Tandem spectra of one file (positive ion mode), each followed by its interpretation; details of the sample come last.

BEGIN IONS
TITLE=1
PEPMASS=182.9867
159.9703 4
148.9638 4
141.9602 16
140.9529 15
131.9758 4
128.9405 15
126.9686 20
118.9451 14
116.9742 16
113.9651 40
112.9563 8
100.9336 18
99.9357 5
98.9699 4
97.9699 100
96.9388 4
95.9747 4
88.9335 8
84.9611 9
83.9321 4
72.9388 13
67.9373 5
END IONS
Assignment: Reads as inorganic or metal-containing ion. Elutes at 12.3 min.

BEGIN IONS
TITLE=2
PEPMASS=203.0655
203.0654 100 C11H11N2S+ (precursor)
201.2451 4
189.0462 4
188.0418 23
170.0862 5
164.0403 7
163.0348 13 C8H7N2S+ loss of C3H4
159.0929 9 C10H11N2+ loss of CS
145.0759 5
END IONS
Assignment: Ion C11H11N2S+, likely [M+H]+ of C11H10N2S; structure open. Likely class: Benzimidazoles. Elutes at 12.0 min.
Candidates, with the chance of each: 1,6-dimethyl-[1,3]thiazolo[3,2-a]benzimidazole, Cc1ccc2c(c1)nc1scc(C)n12 as [M+H]+ 27%; 1,4-dimethyl-[1,3]thiazolo[3,2-a]benzimidazol-4-ium, Cc1csc2n1c1ccccc1[n+]2C as [M]+ 15%; Cc1ccc2nc3scc(C)n3c2c1 as [M+H]+ (in silico) 10%; none of these 48%

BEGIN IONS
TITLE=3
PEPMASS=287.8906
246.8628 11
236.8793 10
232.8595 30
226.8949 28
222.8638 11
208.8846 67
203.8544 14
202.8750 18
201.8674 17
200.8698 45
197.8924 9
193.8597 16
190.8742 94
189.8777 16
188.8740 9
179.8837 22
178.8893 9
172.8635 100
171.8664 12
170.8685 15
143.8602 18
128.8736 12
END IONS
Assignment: Reads as inorganic or metal-containing ion. Elutes at 12.4 min.

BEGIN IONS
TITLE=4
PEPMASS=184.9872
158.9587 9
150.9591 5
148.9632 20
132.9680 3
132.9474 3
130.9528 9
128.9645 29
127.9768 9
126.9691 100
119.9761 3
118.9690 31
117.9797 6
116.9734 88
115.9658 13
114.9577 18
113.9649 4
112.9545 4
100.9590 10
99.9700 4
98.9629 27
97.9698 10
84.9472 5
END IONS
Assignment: Reads as inorganic or metal-containing ion. Elutes at 12.2 min.

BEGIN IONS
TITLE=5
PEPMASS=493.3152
493.3158 100
491.3115 4
187.0383 6
171.0647 3 C6H12NaO4+
END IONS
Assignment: Tentatively CC(C)(C)CC(C)(C)c1ccc(OCCOCCOCCOCCOCCOCCO)cc1 (C26H46O7, [M+Na]+). Likely class: Benzene and substituted derivatives. Another ion of the same compound would help confirm this. Elutes at 11.8 min.

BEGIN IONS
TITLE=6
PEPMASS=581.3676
581.3669 100
579.4874 3
579.3634 2
537.5371 2
328.2285 3
327.2299 20 C20H32NaO2+
302.2190 2
301.2145 12 C18H30NaO2+
300.3121 2
299.3088 8
282.2809 8
281.3034 4
268.3011 2
109.1087 2
END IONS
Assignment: Tentatively Anapoe-X-114, CC(C)(C)CC(C)(C)c1ccc(OCCOCCOCCOCCOCCOCCOCCOCCO)cc1 (C30H54O9, [M+Na]+). Another ion of the same compound would help confirm this. Elutes at 11.4 min.

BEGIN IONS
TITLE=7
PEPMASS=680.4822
678.6111 13
678.5235 10
665.4651 11
664.4537 32 C41H63NO4P+ loss of CH4
663.4516 58
619.4646 10
609.3954 13
608.3867 26 C37H55NO4P+ loss of C5H12
607.3900 94
552.3337 58 C33H47NO4P+
551.3352 100 C34H48O4P+
496.2703 36
495.2661 90 C30H40O4P+
439.2045 28 C26H32O4P+
398.2708 10
296.2674 13
END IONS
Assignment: Tentative composition C42H67NO4P+. Likely class: Organic phosphoric acids and derivatives. Elutes at 10.9 min.

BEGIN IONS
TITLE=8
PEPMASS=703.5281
703.5257 100 C39H72N2NaO7+ (precursor)
701.5470 4
420.2662 6
419.2538 32 C21H36N2NaO5+
401.2476 4 C21H34N2NaO4+
371.1010 6
356.0697 4
355.0725 10
187.0392 4
END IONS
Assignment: Tentative composition C39H72N2NaO7+. Elutes at 11.4 min.

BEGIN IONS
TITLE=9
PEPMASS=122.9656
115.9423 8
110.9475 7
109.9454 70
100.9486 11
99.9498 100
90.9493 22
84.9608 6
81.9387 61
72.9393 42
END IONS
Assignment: Reads as inorganic or metal-containing ion. Elutes at 12.4 min.

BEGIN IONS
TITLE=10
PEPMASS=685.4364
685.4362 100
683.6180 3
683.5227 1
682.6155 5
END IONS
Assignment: Tentative composition C42H63NaO4P+. Another ion of the same compound would help confirm this. Elutes at 10.8 min.

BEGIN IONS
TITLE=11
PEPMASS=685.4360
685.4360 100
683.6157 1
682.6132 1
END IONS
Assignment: Tentative composition C42H63NaO4P+. Another ion of the same compound would help confirm this. Elutes at 10.9 min.

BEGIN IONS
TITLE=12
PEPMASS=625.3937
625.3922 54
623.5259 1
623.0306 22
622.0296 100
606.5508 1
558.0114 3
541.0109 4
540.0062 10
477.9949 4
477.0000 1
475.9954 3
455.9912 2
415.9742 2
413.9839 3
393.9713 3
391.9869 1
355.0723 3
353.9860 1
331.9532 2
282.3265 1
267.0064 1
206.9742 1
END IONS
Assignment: Ion formula C32H58NaO10+; adduct and structure open. Another ion of the same compound would help confirm this. Much of the strong signal is not assigned to this ion. Elutes at 11.7 min.

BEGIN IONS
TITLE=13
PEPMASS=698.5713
695.5632 4
418.3224 4
417.3217 32
416.3176 100 C26H42NO3+
342.2903 15
341.2856 47 C24H37O+
324.2770 10
323.2748 30 C24H35+
320.2233 3
266.1762 3
254.1764 5 C14H24NO3+
252.1609 6 C14H22NO3+
241.1980 3
217.1965 3
213.1657 4
203.1820 4
177.1661 4
158.0834 5 C7H12NO3+
149.1349 8 C11H17+
147.1188 6 C11H15+
135.1175 8 C10H15+
121.1027 5 C9H13+
END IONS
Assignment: Tentatively CCCCCCCCC=CCCCCCCCC(=O)OC1CCC2(C)C(CCC3C2CCC2(C)C(C(C)CCC(=O)NCC(=O)O)CCC32)C1 or a related isomer (C44H75NO5, [M+H]+). Elutes at 11.0 min.
Candidates for C44H75NO5 [M+H]+, with the chance of each: CCCCCCCCC=CCCCCCCCC(=O)OC1CCC2(C)C(CCC3C2CCC2(C)C(C(C)CCC(=O)NCC(=O)O)CCC32)C1 64%; none of these 36%

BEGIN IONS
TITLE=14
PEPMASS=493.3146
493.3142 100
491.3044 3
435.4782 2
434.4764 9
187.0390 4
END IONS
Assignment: Ion formula C26H46NaO7+; adduct and structure open. Another ion of the same compound would help confirm this. Elutes at 10.8 min.

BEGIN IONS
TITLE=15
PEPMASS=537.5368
537.5363 3 C34H69N2O2+ (precursor)
300.3103 5
299.3076 22 C18H39N2O+
284.2887 2
283.2842 21
282.2812 100 C18H36NO+
281.2972 19 C18H37N2+
254.2513 1
END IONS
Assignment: Tentatively N-[2-(hexadecanoylamino)ethyl]hexadecanamide, CCCCCCCCCCCCCCCC(=O)NCCNC(=O)CCCCCCCCCCCCCCC or a related isomer (C34H68N2O2, [M+H]+). Elutes at 11.3 min.
Candidates for C34H68N2O2 [M+H]+, with the chance of each: N-[2-(hexadecanoylamino)ethyl]hexadecanamide, CCCCCCCCCCCCCCCC(=O)NCCNC(=O)CCCCCCCCCCCCCCC 68%; none of these 32%

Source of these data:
Species: Homo sapiens
Instrument: maXis
Preparation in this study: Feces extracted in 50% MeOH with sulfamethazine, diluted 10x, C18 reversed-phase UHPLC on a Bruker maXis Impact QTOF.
Treatment: no buffer
Material: feces
Method: C18 RP-UHPLC, Bruker maXis Impact
Clinical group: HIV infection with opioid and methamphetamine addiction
Extract: 50% methanol
Dataset: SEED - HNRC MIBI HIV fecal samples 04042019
